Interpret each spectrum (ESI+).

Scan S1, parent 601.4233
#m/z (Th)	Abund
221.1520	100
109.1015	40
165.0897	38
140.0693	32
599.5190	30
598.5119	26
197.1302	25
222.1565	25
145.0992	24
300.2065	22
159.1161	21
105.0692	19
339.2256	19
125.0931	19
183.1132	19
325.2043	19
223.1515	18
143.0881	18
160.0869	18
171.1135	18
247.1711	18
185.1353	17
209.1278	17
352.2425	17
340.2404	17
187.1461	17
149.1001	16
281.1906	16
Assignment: Best ion formula, uncertain: C40H57O4+. This scan alone may not settle the call. tR 758 s.

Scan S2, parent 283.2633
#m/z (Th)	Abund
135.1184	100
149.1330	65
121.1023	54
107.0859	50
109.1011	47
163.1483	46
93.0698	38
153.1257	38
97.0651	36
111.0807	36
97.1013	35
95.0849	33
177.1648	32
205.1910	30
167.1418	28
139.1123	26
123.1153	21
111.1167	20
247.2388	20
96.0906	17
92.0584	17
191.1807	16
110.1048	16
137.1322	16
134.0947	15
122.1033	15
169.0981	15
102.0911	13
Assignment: C18H35O2+; most likely C18H34O2 as [M+H]+. No structure assigned. tR 750 s.

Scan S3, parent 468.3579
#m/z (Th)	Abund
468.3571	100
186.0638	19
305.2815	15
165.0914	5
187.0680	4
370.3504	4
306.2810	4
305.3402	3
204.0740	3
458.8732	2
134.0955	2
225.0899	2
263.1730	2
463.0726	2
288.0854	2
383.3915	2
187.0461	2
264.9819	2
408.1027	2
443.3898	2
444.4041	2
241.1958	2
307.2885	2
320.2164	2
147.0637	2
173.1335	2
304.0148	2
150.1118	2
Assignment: By mass alone: 150.1118 C6H16NO3+, 134.0955 C9H12N+. No confident formula. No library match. tR 783 s.

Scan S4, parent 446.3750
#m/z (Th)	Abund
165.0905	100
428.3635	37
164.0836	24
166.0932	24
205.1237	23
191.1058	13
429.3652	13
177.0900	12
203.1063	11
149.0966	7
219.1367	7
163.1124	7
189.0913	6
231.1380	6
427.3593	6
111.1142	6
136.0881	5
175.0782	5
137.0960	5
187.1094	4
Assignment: Mass differences fit H2O to 428.3635. By mass alone: 163.1124 C11H15O+, 149.0966 C10H13O+. Candidate ion formulas, none certain: C27H48N3O2+ (72% of fragment height); C25H53NO3P+ (69% of fragment height). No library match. tR 784 s.

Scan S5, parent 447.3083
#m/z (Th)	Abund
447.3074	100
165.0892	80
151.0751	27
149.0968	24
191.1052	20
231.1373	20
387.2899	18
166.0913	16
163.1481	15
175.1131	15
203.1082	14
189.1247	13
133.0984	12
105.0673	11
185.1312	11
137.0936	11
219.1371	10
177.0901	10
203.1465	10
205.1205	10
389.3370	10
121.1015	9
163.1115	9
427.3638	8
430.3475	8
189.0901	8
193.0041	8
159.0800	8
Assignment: By mass alone: 163.1481 C12H19+, 149.0968 C10H13O+, 121.1015 C9H13+. No confident formula. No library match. tR 748 s.

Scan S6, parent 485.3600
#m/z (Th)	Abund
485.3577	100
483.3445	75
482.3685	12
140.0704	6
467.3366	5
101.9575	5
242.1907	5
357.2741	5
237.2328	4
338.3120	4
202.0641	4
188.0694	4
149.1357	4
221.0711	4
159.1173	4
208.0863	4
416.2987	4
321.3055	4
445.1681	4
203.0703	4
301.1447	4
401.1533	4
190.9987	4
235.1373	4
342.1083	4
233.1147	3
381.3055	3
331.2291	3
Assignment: By mass alone: 159.1173 C12H15+. Candidate ion formulas, none certain: C26H49N2O6+ (60% of fragment height). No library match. tR 753 s.

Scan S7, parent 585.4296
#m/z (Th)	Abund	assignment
109.1011	100	C8H13+
145.1008	62	C11H13+
221.1534	41	C14H21O2+
159.1166	40	C12H15+
157.1012	39	C12H13+
197.1326	28	C15H17+
119.0854	28	C9H11+
173.1327	28	C13H17+
135.1169	27	C10H15+
147.1158	26	C11H15+
133.1013	25	C10H13+
185.1322	24	C14H17+
211.1473	22	C16H19+
175.1473	21	C13H19+
171.1165	21	C13H15+
105.0705	21	C8H9+
183.1169	19	C14H15+
209.1321	19	C16H17+
125.0965	18	C8H13O+
223.1474	18	C17H19+
143.0849	18	C11H11+
201.1629	16	C15H21+
169.1001	16	C13H13+
187.1486	15	C14H19+
131.0855	13	C10H11+
159.0796	13	C11H11O+
158.1068	12
163.1106	12	C11H15O+
Assignment: C40H57O3+; most likely C40H56O3 as [M+H]+. No structure assigned. Likely class: Prenol lipids. Confidence 0.81. tR 764 s.
Candidates for C40H56O3 [M+H]+, with the chance of each: Antheraxanthin, CC(C=CC=C(C)C=CC1=C(C)CC(O)CC1(C)C)=CC=CC=C(C)C=CC=C(C)C=CC12OC1(C)CC(O)CC2(C)C (24%); capsanthin, CC(C=CC=C(C)C=CC(=O)C1(C)CC(O)CC1(C)C)=CC=CC=C(C)C=CC=C(C)C=CC1=C(C)CC(O)CC1(C)C (21%); CC(=O)CCCC(C)(C)C(=O)C=CC(C)=CC=CC(C)=CC=CC=C(C)C=CC=C(C)C=CC12OC1(C)CCCC2(C)C (4%); something else (51%)

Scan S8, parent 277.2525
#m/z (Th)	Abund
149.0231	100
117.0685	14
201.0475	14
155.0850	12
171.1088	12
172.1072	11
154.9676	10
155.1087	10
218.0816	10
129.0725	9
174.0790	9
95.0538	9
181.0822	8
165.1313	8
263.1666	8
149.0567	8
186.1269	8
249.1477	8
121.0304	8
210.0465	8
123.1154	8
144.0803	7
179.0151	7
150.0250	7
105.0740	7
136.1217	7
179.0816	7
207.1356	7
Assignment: Best ion formula, uncertain: C19H33O+. This scan alone may not settle the call. Some main peaks are unassigned, so the spectrum may be mixed. tR 718 s.

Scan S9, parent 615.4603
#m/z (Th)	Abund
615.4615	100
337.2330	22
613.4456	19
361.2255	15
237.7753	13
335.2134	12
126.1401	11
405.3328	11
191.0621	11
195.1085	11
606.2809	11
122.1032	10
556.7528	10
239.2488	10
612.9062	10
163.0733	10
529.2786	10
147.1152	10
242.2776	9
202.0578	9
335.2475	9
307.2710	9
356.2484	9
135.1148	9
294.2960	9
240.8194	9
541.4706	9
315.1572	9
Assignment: Best ion formula, uncertain: C36H64NaO6+. The call may need more than this one scan. tR 772 s.

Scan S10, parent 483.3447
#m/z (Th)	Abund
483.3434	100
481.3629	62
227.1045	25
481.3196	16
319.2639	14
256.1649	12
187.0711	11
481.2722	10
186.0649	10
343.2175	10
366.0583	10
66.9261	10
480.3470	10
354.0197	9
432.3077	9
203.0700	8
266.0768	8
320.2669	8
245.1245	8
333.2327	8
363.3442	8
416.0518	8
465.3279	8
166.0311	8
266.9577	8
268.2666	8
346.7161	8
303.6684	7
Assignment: Best ion formula, uncertain: C29H48NaO4+. Another ion of the same compound would help confirm this. tR 758 s.

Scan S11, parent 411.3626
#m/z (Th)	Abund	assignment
161.1311	100
191.1772	81
149.1313	81	C11H17+
203.1791	67	C15H23+
109.1001	64	C8H13+
133.1009	64	C10H13+
147.1174	62	C11H15+
177.1628	59	C13H21+
201.1637	54	C15H21+
175.1476	51	C13H19+
411.3599	45	C29H47O+ precursor
215.1797	45	C16H23+
243.2095	44	C18H27+
121.1005	43	C9H13+
107.0843	41	C8H11+
135.1158	40	C10H15+
207.1750	39	C14H23O+
163.1470	38	C12H19+
217.1956	37	C16H25+
187.1481	36	C14H19+
95.0869	33
159.1158	31	C12H15+
119.0854	31	C9H11+
189.1644	31	C14H21+
173.1316	30	C13H17+
131.0867	29
283.2382	28
245.2276	27
Assignment: C29H47O+; most likely C29H46O as [M+H]+. No structure assigned. Confidence 0.82. tR 727 s.
Candidates for C29H46O [M+H]+, with the chance of each: CC1(C)CCC2CCC3(C)C(=CCC4C5(C)CCC(=O)C(C)(C)C5CCC43C)C2C1 (29%); CC1CCC2(C)CCC3(C)C(=CCC4C5(C)CCC(=O)C(C)C5CCC43C)C2C1C (3%); something else (68%)

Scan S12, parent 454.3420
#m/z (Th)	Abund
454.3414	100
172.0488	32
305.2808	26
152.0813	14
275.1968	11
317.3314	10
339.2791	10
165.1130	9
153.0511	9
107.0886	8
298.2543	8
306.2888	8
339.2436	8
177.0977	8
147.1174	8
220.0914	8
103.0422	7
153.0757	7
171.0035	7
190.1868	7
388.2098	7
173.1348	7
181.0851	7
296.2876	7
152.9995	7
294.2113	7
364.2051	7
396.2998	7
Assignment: By mass alone: 152.0813 C7H10N3O+, 147.1174 C11H15+. No confident formula. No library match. tR 763 s.

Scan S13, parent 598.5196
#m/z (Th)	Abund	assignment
598.5190	100	C39H68NO3+ precursor
580.5077	25	C39H66NO2+ loss of H2O
581.5099	8
582.5193	3
596.5074	3
140.0705	2	C7H10NO2+
578.4938	1
157.1016	1	C12H13+
Assignment: Best ion formula, uncertain: C39H68NO3+. Confidence 0.80. tR 724 s.

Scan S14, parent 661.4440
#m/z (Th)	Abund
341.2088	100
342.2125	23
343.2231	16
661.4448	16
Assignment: Candidate ion formulas, none certain: C37H61N2O8+ (93% of fragment height). If right, neutral C37H60N2O8, [M+H]+. Assuming C37H61N2O8+: main product ions: 343.2231 C17H31N2O5+, 341.2088 C22H29O3+. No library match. tR 749 s.

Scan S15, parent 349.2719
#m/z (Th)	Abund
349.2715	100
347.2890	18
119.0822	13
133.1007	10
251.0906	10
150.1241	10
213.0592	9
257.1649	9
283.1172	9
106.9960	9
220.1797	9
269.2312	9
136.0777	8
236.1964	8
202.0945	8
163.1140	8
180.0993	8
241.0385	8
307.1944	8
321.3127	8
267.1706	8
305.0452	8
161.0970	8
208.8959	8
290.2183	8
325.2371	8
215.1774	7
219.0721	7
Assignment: Best ion formula, uncertain: C20H38NaO3+. Another ion of the same compound would help confirm this. tR 756 s.

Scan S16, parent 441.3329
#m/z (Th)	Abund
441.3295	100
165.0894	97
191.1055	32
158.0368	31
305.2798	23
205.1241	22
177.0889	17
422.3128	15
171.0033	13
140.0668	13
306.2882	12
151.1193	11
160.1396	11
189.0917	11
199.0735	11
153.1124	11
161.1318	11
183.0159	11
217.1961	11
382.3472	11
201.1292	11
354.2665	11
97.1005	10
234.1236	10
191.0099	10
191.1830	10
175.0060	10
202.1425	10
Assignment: By mass alone: 161.1318 C12H17+, 153.1124 C7H13N4+, 97.1005 C7H13+. No confident formula. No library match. tR 737 s.

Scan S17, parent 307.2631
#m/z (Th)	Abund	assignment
109.1011	100	C8H13+
95.0854	95	C7H11+
135.1171	53	C10H15+
121.1017	50	C9H13+
149.1317	47	C11H17+
159.1173	45	C12H15+
91.0542	45	C7H7+
145.1010	43	C11H13+
107.0861	40	C8H11+
149.0957	35	C10H13O+
131.0853	35	C10H11+
173.1313	31
133.1006	30	C10H13+
201.1641	29
105.0701	27	C8H9+
147.1169	25	C11H15+
307.2610	24	C20H35O2+ precursor
163.1118	24	C11H15O+
119.0860	24	C9H11+
135.0814	23
163.1469	22	C12H19+
123.1172	21	C9H15+
177.1275	20	C12H17O+
161.1310	20
122.1023	20
143.0830	18
223.1666	18
96.0881	18
Assignment: A weak lead: FA 20:3, C20H34O2, [M+H]+. Confidence 0.53. tR 729 s.

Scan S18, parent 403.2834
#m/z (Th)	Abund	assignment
403.2817	100	C25H39O4+ precursor
171.1380	14	C10H19O2+
109.0648	3	C7H9O+
177.0912	2	C11H13O2+
133.0690	2
163.0737	2
159.1177	2
97.0649	2	C6H9O+
275.1550	2
161.1339	2
125.0214	2
93.0766	2
401.3401	1
273.1396	1
133.0994	1
135.1100	1
384.3298	1
272.2070	1
179.1852	1
143.0014	1
175.1479	1	C13H19+
301.2401	1
177.1284	1
208.0117	1
368.7819	1
375.7506	1
119.0907	1
215.1806	1
Assignment: Best ion formula, uncertain: C25H39O4+. Confidence 0.69. tR 716 s.
Candidates for C25H38O4 [M+H]+, with the chance of each: Oxprenoate, CCCC1CC2=CC(=O)CCC2(C)C2CCC3(C)C(CCC3(O)CCC(=O)O)C12 (7%); CCOC(=O)CC(C)(O)C1CCC2C3CCC4=CC(=O)CCC4(C)C3CCC21C (3%); something else (90%)

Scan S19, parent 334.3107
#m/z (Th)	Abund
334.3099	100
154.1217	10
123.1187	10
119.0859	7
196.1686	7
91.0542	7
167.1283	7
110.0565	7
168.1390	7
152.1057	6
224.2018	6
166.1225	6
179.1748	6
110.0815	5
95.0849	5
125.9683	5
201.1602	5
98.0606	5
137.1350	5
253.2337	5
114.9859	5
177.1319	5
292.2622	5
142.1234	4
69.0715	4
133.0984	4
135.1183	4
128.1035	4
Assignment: Best ion formula, uncertain: C22H40NO+. tR 754 s.

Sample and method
The study covers: Homo sapiens, Rattus norvegicus
Instrument: maXis
Preparation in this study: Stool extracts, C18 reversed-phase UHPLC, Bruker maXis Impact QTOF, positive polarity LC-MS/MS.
Run details: material: stool; method: C18 RP-UHPLC, positive mode, Bruker maXis Impact
Data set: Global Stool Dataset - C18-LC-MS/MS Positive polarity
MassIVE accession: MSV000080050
